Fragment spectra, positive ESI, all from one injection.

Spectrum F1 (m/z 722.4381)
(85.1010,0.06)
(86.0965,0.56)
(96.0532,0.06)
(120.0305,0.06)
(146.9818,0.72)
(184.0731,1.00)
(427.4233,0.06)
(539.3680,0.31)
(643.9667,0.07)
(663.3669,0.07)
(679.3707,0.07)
Small ions: 86.0965 C5H12N+, 85.1010 C6H13+. Observed at 7.9 min.

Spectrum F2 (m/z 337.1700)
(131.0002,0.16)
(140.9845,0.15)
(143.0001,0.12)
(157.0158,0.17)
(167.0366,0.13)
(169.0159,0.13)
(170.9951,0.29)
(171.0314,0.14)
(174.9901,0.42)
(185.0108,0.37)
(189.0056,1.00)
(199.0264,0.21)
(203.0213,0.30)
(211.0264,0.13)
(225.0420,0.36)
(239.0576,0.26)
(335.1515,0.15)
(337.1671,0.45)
Probably not a sample metabolite as such: nickel adduct ion, NiC15H35O2S+. Observed at 7.9 min.

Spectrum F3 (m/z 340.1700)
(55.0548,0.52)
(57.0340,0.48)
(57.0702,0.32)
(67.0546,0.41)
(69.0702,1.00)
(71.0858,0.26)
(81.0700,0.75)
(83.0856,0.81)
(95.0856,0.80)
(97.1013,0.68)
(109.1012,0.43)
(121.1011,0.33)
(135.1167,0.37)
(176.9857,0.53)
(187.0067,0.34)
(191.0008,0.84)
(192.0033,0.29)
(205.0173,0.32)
Small ions: 135.1167 C10H15+, 121.1011 C9H13+, 109.1012 C8H13+, 97.1013 C7H13+, 95.0856 C7H11+, 83.0856 C6H11+, 81.0700 C6H9+, 71.0858 C5H11+, 69.0702 C5H9+, 67.0546 C5H7+, 57.0702 C4H9+, 57.0340 C3H5O+, 55.0548 C4H7+. Observed at 7.9 min.

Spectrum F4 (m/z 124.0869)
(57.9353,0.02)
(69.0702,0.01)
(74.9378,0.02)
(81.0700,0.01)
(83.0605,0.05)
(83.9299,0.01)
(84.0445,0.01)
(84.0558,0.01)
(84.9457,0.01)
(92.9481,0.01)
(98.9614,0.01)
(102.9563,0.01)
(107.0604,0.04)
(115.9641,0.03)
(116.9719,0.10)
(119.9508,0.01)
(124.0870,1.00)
The ion is C6H10N3+. Observed at 7.9 min.

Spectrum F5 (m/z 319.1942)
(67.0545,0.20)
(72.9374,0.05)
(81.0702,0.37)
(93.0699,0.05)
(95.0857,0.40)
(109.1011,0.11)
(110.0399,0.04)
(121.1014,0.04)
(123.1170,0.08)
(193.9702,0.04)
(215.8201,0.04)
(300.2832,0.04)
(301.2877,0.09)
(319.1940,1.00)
Small ions: 123.1170 C9H15+, 121.1014 C9H13+, 109.1011 C8H13+, 95.0857 C7H11+, 93.0699 C7H9+, 81.0702 C6H9+, 67.0545 C5H7+. Candidate ion formulas, none certain: C16H31O4S+, score 0.23. Observed at 7.9 min.

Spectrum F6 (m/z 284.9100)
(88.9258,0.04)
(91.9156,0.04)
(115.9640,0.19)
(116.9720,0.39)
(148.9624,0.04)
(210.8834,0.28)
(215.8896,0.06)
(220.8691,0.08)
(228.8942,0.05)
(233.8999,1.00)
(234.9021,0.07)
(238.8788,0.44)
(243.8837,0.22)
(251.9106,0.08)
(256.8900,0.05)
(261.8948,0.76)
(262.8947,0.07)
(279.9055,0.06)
Reads as inorganic or metal-containing ion. Observed at 7.9 min.

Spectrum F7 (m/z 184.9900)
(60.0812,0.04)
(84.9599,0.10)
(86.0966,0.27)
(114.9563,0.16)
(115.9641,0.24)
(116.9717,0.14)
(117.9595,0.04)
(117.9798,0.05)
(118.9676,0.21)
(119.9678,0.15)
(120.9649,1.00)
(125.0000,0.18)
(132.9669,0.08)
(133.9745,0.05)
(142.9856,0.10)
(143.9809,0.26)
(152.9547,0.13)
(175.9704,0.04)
Reads as inorganic or metal-containing ion. Observed at 7.9 min.

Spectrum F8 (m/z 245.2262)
(67.0546,0.08) C5H7+
(95.0857,0.23) C7H11+
(107.0858,0.09) C8H11+
(109.1009,0.10) C8H13+
(115.9641,0.12)
(116.9722,0.10)
(118.9674,0.12)
(119.0854,0.13) C9H11+
(121.1012,0.10) C9H13+
(133.1012,0.12) C10H13+
(147.1172,0.24) C11H15+ loss of C7H14
(161.1321,0.09) C12H17+ loss of C6H12
(175.1485,0.14) C13H19+ loss of C5H10
(189.1644,0.08) C14H21+ loss of C4H8
(212.8780,0.12)
(235.8957,0.30)
(240.8744,0.10)
(245.2266,1.00) precursor
The ion is C18H29+. Observed at 7.9 min.
Structure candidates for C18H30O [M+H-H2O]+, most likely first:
  octadeca-7,9,12,15-tetraen-6-ol, CCC=CCC=CCC=CC=CC(O)CCCCC: 0.14
  octadeca-4,6,9,12-tetraen-3-ol, CCCCCC=CCC=CCC=CC=CC(O)CC: 0.09
  not listed: 0.77

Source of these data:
Organism or sample type: Mus musculus
MS platform: Q Exactive
Study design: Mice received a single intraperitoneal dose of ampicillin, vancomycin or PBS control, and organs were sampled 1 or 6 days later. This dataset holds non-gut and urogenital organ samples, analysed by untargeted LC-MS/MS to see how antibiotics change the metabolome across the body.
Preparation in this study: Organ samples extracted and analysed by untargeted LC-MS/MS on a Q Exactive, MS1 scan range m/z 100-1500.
Sample: material: heart; sex: female
Study: ABX 3D Mouse Plates 22-28
Repository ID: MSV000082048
